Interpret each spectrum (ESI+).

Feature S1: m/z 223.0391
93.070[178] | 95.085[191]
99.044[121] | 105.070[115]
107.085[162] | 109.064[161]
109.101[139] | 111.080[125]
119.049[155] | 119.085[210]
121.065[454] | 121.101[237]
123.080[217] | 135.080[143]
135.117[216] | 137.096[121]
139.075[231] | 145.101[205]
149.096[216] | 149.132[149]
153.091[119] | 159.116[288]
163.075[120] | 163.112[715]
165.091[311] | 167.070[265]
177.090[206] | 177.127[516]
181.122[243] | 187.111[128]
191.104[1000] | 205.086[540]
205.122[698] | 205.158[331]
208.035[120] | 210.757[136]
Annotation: Tentative composition C14H7O3+. May be an in-source fragment. Observed at 14.6 min.

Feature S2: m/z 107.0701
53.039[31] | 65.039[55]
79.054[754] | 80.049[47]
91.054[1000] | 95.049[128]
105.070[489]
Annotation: Tentative composition C4H11O3+. This spectrum alone may not be enough to confirm it. Observed at 14.6 min.

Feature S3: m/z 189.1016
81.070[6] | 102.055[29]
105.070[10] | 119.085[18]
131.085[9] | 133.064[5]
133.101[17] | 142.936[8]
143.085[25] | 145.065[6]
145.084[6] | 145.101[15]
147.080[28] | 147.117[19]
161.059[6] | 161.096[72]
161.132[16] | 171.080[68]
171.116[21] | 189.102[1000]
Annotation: Tentative composition C11H13N2O+. Observed at 14.5 min.

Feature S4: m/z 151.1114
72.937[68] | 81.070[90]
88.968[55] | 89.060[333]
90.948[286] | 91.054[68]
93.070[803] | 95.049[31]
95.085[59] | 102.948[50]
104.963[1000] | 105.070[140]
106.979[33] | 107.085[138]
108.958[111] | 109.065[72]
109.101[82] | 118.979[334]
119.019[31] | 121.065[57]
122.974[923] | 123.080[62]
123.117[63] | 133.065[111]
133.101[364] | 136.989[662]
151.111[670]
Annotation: Tentative composition C10H15O+. Some main peaks are unassigned, so the spectrum may be mixed. Observed at 14.6 min.

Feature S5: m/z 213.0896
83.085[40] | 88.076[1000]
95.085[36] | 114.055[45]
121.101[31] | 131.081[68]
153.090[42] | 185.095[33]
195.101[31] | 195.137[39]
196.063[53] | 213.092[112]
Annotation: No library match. Candidate ion formulas, none certain: C6H17N2O4S+ (49% of fragment height). Top candidate: [M+H]+ of C6H16N2O4S. If C6H17N2O4S+: fragments: 196.063 C6H14NO4S+, 131.081 C5H11N2O2+, 114.055 C5H8NO2+, 88.076 C4H10NO+, 83.085 C6H11+. Observed at 14.5 min.

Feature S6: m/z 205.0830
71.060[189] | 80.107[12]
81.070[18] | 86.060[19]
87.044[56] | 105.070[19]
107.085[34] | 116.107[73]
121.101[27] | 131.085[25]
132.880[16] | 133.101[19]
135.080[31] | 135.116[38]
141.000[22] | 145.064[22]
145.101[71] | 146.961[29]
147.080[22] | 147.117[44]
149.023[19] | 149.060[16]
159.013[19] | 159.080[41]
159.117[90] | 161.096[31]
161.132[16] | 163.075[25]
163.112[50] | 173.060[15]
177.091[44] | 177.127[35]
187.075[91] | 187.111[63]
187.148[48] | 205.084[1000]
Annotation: Ion formula C10H14NaO3+; adduct and structure open. Another ion of the same compound would help confirm this. Observed at 14.6 min.

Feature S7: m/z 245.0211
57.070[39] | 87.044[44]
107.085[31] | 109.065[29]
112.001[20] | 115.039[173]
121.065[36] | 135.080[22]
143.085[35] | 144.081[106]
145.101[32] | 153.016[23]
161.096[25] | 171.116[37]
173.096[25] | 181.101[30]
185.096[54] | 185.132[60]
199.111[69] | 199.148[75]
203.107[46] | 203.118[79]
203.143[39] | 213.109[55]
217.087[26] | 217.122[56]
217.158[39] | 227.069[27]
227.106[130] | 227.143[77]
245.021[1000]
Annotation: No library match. Formula: undetermined. By mass alone: 121.065 C8H9O+, 115.039 C5H7O3+, 109.065 C7H9O+, 87.044 C4H7O2+. Observed at 14.5 min.

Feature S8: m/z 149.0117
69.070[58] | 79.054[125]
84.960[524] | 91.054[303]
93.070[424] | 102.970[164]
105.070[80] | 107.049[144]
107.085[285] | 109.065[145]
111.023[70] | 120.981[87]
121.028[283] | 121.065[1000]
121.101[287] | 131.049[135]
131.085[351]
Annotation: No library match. Formula: undetermined. Mass differences fit C2H6O to 102.970. Observed at 14.5 min.

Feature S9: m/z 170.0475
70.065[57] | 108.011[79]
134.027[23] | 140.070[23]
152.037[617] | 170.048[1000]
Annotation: Tentatively 2-(2-hydroxyethylamino)ethanesulfonic acid, O=S(=O)(O)CCNCCO (C4H11NO4S, [M+H]+). Observed at 14.4 min.
Chance of each structure for C4H11NO4S [M+H]+: 2-(2-hydroxyethylamino)ethanesulfonic acid, O=S(=O)(O)CCNCCO, p=0.58; other, p=0.42
Peak assignments: m/z 70.065 C4H8N+ (H4O4S lost); m/z 108.011 C2H6NO2S+ (C2H6O2 lost); m/z 152.037 C4H10NO3S+ (H2O lost); m/z 170.048 C4H12NO4S+ precursor

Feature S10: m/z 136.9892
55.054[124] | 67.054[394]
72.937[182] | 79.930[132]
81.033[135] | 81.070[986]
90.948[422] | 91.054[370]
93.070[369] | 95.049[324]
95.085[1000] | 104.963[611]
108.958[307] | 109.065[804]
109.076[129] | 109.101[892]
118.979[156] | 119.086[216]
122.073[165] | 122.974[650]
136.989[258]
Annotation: Likely iron adduct ion: FeC2H9O3+. This scan alone may not settle the call. Observed at 14.5 min.

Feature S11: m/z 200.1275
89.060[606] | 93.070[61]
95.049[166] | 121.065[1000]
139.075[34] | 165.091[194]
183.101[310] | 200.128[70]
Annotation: Tentatively 2-(2-phenoxyethoxy)ethanol, OCCOCCOc1ccccc1 (C10H14O3, [M+NH4]+). Observed at 14.5 min.
Chance of each structure for C10H14O3 [M+NH4]+: 2-(2-phenoxyethoxy)ethanol, OCCOCCOc1ccccc1, p=0.66; other, p=0.34
Peak assignments: m/z 89.060 C4H9O2+; m/z 93.070 C7H9+; m/z 95.049 C6H7O+; m/z 121.065 C8H9O+ (C2H9NO2 lost); m/z 165.091 C10H13O2+ (H2O + NH3 lost); m/z 183.101 C10H15O3+ (NH3 lost); m/z 200.128 C10H18NO3+ precursor

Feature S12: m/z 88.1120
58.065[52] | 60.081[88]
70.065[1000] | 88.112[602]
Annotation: Ion formula C5H14N+; adduct and structure open. Observed at 14.6 min.

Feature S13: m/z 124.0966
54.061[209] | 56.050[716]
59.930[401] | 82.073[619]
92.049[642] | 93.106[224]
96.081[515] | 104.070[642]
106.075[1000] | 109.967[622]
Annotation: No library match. Formula: undetermined. Observed at 14.6 min.

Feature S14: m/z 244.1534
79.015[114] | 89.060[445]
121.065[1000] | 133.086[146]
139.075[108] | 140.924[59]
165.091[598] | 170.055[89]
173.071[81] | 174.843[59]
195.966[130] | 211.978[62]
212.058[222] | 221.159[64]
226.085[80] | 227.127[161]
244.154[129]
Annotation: Tentatively 2-[2-(2-phenoxyethoxy)ethoxy]ethanol, OCCOCCOCCOc1ccccc1 (C12H18O4, [M+NH4]+). Observed at 14.5 min.
Chance of each structure for C12H18O4 [M+NH4]+: 2-[2-(2-phenoxyethoxy)ethoxy]ethanol, OCCOCCOCCOc1ccccc1, p=0.62; other, p=0.38
Peak assignments: m/z 89.060 C4H9O2+; m/z 121.065 C8H9O+; m/z 133.086 C6H13O3+; m/z 139.075 C8H11O2+; m/z 165.091 C10H13O2+ (C2H9NO2 lost); m/z 227.127 C12H19O4+ (NH3 lost); m/z 244.154 C12H22NO4+ precursor

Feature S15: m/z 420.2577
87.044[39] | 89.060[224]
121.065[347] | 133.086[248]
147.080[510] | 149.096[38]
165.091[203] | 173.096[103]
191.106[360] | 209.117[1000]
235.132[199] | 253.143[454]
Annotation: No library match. Formula: undetermined. By mass alone: 133.086 C6H13O3+, 121.065 C8H9O+, 89.060 C4H9O2+. Possible markers: 133.086 (polyethylene glycol unit), 89.060 (polyethylene glycol unit). Observed at 14.5 min.

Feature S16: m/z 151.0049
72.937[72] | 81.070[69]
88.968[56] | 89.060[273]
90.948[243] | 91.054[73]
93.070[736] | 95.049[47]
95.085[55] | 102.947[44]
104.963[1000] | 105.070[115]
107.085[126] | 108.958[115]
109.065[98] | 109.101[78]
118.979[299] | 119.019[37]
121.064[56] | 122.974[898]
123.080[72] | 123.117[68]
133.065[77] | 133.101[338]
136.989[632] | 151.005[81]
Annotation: Likely inorganic or metal-containing ion. Observed at 14.6 min.

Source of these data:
Mass spectrometer: Q Exactive HF
This injection: extract: solid-phase extraction (HLB disk), acetonitrile/water 10:90; setting: river, Luxembourg monitoring; method: LC-HRMS Q Exactive HF, positive mode; material: river surface water
Data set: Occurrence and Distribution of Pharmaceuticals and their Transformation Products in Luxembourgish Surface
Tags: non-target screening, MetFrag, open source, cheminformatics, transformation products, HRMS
